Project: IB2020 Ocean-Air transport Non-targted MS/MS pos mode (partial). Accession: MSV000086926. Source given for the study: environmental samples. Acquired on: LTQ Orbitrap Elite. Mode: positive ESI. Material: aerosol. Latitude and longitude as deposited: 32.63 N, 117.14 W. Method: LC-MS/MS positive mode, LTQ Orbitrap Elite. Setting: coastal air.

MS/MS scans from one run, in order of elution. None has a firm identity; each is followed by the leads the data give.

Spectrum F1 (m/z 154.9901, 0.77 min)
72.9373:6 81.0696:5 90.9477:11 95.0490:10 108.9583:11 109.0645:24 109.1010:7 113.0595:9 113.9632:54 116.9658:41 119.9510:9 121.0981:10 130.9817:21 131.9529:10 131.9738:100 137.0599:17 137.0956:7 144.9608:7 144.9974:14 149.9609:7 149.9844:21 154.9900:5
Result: Reads as inorganic or metal-containing ion. Estimated probability 0.80.

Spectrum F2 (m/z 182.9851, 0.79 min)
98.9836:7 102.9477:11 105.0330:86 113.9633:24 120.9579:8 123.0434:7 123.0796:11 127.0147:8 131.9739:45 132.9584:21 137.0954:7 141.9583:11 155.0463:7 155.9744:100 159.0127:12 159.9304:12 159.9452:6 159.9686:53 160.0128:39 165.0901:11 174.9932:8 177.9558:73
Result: Reads as inorganic or metal-containing ion. Estimated probability 0.80.

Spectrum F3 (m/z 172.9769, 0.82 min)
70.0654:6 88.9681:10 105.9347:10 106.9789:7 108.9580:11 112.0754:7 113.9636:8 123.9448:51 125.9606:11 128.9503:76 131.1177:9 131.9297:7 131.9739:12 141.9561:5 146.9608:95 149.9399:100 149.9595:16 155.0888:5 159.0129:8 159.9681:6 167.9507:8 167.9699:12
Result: Reads as inorganic or metal-containing ion. Estimated probability 0.80.

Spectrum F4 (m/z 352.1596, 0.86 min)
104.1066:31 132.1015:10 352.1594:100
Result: Tentative formulas, best first: C14H26NO9+, score 0.36. By mass alone: 132.1015 C6H14NO2+, 104.1066 C5H14NO+.

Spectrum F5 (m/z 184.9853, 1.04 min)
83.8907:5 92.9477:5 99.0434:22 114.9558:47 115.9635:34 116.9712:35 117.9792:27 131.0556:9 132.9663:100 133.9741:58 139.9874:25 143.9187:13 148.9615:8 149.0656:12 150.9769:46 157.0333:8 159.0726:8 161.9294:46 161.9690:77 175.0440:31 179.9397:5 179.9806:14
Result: Reads as inorganic or metal-containing ion. Estimated probability 0.80.

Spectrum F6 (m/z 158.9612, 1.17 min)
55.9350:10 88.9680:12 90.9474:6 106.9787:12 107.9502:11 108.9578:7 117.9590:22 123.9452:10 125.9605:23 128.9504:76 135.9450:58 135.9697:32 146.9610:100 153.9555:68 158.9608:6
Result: Reads as inorganic or metal-containing ion. Estimated probability 0.80.

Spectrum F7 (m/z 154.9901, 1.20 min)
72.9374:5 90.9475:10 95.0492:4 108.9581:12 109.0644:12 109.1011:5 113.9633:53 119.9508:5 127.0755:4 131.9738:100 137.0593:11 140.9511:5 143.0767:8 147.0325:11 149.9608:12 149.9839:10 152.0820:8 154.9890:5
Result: Reads as inorganic or metal-containing ion. Estimated probability 0.80.

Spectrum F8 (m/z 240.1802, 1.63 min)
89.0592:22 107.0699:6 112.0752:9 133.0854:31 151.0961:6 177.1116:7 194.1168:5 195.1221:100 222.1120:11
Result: [M+NH4]+ of C10H22O5, probably 3,6,9,12-Tetraoxatetradecan-1-ol, CCOCCOCCOCCOCCO. Likely class: Organooxygen compounds. Estimated probability 0.71.
Fragment ions: 89.0592 = C4H9O2+ (C6H17NO3 lost) | 107.0699 = C4H11O3+ (*OCCOCCO) | 151.0961 = C6H15O4+ (*OCCOCCOCCO) | 177.1116 = C8H17O4+ (C2H9NO lost) | 195.1221 = C8H19O5+ (C2H7N lost)
Ranked candidates for C10H22O5 [M+NH4]+: 3,6,9,12-Tetraoxatetradecan-1-ol, CCOCCOCCOCCOCCO 0.71 | none of these 0.29

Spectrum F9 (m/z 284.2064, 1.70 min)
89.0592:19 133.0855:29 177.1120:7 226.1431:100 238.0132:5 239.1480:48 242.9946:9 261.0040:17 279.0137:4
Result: Ion formula probably C12H30NO6+.

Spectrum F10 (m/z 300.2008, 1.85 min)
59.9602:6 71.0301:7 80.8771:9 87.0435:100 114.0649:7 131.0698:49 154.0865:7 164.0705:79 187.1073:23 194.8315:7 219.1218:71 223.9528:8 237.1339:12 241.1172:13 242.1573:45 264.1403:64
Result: Ion formula probably C12H30NO7+. This ion alone may not settle the call.

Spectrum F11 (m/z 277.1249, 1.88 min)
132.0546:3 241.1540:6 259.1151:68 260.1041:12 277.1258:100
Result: Tentative formulas, best first: C16H21O2S+, score 0.30. Precursor loses H2O to 259.1151.

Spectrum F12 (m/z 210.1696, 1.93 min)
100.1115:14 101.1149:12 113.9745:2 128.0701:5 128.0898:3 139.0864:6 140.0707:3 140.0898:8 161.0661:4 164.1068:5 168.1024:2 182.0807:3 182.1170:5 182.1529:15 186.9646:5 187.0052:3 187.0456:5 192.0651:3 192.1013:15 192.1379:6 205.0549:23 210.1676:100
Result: No annotation.

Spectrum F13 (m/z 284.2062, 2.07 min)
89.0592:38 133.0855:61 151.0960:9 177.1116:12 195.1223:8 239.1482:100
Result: [M+NH4]+ of C12H26O6; best candidate, uncertain: 3,6,9,12,15-Pentaoxaheptadecan-1-ol, CCOCCOCCOCCOCCOCCO. Likely class: Organooxygen compounds. Estimated probability 0.54.
Fragment ions: 89.0592 = C4H9O2+ (C8H21NO4 lost) | 133.0855 = C6H13O3+ (C6H17NO3 lost) | 151.0960 = C6H15O4+ (C6H15NO2 lost) | 195.1223 = C8H19O5+ (C4H11NO lost) | 239.1482 = C10H23O6+ (C2H7N lost)
Ranked candidates for C12H26O6 [M+NH4]+: 3,6,9,12,15-Pentaoxaheptadecan-1-ol, CCOCCOCCOCCOCCOCCO 0.54 | none of these 0.46

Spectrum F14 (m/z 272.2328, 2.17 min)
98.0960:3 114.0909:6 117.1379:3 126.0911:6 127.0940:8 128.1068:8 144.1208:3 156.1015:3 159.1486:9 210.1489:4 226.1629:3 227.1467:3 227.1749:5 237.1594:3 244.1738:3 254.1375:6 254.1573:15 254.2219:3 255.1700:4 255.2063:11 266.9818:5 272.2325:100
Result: Ion formula probably C14H30N3O2+.

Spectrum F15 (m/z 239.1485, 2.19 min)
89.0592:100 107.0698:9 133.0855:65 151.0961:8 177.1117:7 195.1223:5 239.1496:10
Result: [M+H]+ of C10H22O6; best candidate, uncertain: pentaethylene glycol, OCCOCCOCCOCCOCCO. Likely class: Organooxygen compounds. Estimated probability 0.50.
Fragment ions: 89.0592 = C4H9O2+ (C6H14O4 lost) | 107.0698 = C4H11O3+ (C6H12O3 lost) | 133.0855 = C6H13O3+ (C4H10O3 lost) | 151.0961 = C6H15O4+ (C4H8O2 lost) | 177.1117 = C8H17O4+ (C2H6O2 lost) | 195.1223 = C8H19O5+ (C2H4O lost) | 239.1496 = C10H23O6+ (precursor)
Ranked candidates for C10H22O6 [M+H]+: pentaethylene glycol, OCCOCCOCCOCCOCCO 0.50 | none of these 0.50

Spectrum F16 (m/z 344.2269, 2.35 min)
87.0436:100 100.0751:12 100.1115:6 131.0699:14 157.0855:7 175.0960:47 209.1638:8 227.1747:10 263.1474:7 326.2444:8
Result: [M+NH4]+ of C14H30O8, probably heptaethylene glycol, OCCOCCOCCOCCOCCOCCOCCO. Likely class: Organooxygen compounds. This scan alone may not settle the call. Estimated probability 0.75.
Fragment ions: 87.0436 = C4H7O2+ | 131.0699 = C6H11O3+ | 157.0855 = C8H13O3+ (C6H21NO5 lost) | 175.0960 = C8H15O4+ (C6H19NO4 lost) | 263.1474 = C12H23O6+ (C2H11NO2 lost)
Ranked candidates for C14H30O8 [M+NH4]+: heptaethylene glycol, OCCOCCOCCOCCOCCOCCOCCO 0.75 | none of these 0.25

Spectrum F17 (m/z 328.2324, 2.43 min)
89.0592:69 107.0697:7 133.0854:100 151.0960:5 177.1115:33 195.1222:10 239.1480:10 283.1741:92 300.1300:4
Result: Likely formula C14H30O7 ([M+NH4]+, ion C14H34NO7+). Likely class: Organooxygen compounds. Estimated probability 0.90.
Fragment ions: 89.0592 = C4H9O2+ | 107.0697 = C4H11O3+ | 133.0854 = C6H13O3+ (C8H21NO4 lost) | 151.0960 = C6H15O4+ (C8H19NO3 lost) | 177.1115 = C8H17O4+ (C6H17NO3 lost) | 195.1222 = C8H19O5+ (C6H15NO2 lost) | 239.1480 = C10H23O6+ (C4H11NO lost) | 283.1741 = C12H27O7+ (C2H7N lost)
Ranked candidates for C14H30O7 [M+NH4]+: CCOCCOCCOCCOCCOCCOCCO 0.61 | none of these 0.39

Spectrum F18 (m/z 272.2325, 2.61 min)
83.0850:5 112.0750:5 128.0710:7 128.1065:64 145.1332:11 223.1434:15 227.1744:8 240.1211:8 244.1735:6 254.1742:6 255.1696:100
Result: Ion formula probably C14H30N3O2+. The call may need more than this one scan. Some main peaks are unassigned, so the spectrum may be mixed.

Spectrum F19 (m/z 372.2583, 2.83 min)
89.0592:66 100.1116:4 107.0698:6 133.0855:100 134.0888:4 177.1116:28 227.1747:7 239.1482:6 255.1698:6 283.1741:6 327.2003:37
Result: Likely formula C16H34O8 ([M+NH4]+, ion C16H38NO8+). Likely class: Organooxygen compounds. Estimated probability 0.86.
Fragment ions: 89.0592 = C4H9O2+ | 107.0698 = C4H11O3+ | 133.0855 = C6H13O3+ | 177.1116 = C8H17O4+ (C8H21NO4 lost) | 239.1482 = C10H23O6+ (C6H15NO2 lost) | 283.1741 = C12H27O7+ (C4H11NO lost) | 327.2003 = C14H31O8+ (C2H7N lost)
Ranked candidates for C16H34O8 [M+NH4]+: CCOCCOCCOCCOCCOCCOCCOCCO 0.30 | CCC(O)COCCOCCOCCOCCOCCOCCO 0.05 | none of these 0.65

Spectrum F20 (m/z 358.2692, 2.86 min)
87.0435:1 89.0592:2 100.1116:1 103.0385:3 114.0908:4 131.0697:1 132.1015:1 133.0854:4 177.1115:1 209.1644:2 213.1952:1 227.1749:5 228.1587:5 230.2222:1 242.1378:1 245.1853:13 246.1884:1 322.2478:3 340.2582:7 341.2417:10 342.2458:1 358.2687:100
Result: [M+H]+ of C18H35N3O4, probably 6-[6-(6-aminohexanoylamino)hexanoylamino]hexanoic acid, NCCCCCC(=O)NCCCCCC(=O)NCCCCCC(=O)O. Estimated probability 0.76.
Fragment ions: 87.0435 = C4H7O2+ (*CCCC(=O)O) | 100.1116 = C6H14N+ | 103.0385 = C4H7O3+ | 114.0908 = C6H12NO+ (*C(=O)CCCCCN) | 131.0697 = C6H11O3+ | 132.1015 = C6H14NO2+ (*NCCCCCC(=O)O) | 209.1644 = C12H21N2O+ (C6H15NO3 lost) | 213.1952 = C12H25N2O+ (C6H11NO3 lost) | 227.1749 = C12H23N2O2+ (*C(=O)CCCCCNC(=O)CCCCCN) | 228.1587 = C12H22NO3+ (*CCCCCC(=O)NCCCCCC(=O)O) | 230.2222 = C12H28N3O+ (C6H8O3 lost) | 242.1378 = C12H20NO4+ (C6H16N2 lost) | 245.1853 = C12H25N2O3+ (*NCCCCCC(=O)NCCCCCC(=O)O) | 322.2478 = C18H32N3O2+ (2 H2O lost) | 340.2582 = C18H34N3O3+ (H2O lost) | 341.2417 = C18H33N2O4+ (NH3 lost) | 358.2687 = C18H36N3O4+ (precursor)
Ranked candidates for C18H35N3O4 [M+H]+: 6-[6-(6-aminohexanoylamino)hexanoylamino]hexanoic acid, NCCCCCC(=O)NCCCCCC(=O)NCCCCCC(=O)O 0.76 | none of these 0.24

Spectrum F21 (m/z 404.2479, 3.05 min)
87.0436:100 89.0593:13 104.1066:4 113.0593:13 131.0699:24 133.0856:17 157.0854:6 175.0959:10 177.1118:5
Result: Ion formula probably C16H38NO10+. This ion alone may not settle the call. Estimated probability 0.82.
Fragment ions: 87.0436 = C4H7O2+ | 89.0593 = C4H9O2+ | 104.1066 = C5H14NO+ | 113.0593 = C6H9O2+ | 131.0699 = C6H11O3+ | 133.0856 = C6H13O3+ | 157.0854 = C8H13O3+ | 175.0959 = C8H15O4+ | 177.1118 = C8H17O4+

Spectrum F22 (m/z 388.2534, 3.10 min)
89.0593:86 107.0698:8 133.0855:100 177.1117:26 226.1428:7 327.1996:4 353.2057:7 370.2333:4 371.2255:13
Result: [M+NH4]+ of C16H34O9, probably Octaethylene glycol, OCCOCCOCCOCCOCCOCCOCCOCCO. Likely class: Organooxygen compounds. Estimated probability 0.88.
Fragment ions: 89.0593 = C4H9O2+ (*CCOCCO) | 107.0698 = C4H11O3+ (*OCCOCCO) | 133.0855 = C6H13O3+ (*CCOCCOCCO) | 177.1117 = C8H17O4+ (*CCOCCOCCOCCO) | 327.1996 = C14H31O8+ (*OCCOCCOCCOCCOCCOCCOCCO)
Ranked candidates for C16H34O9 [M+NH4]+: Octaethylene glycol, OCCOCCOCCOCCOCCOCCOCCOCCO 0.88 | none of these 0.12
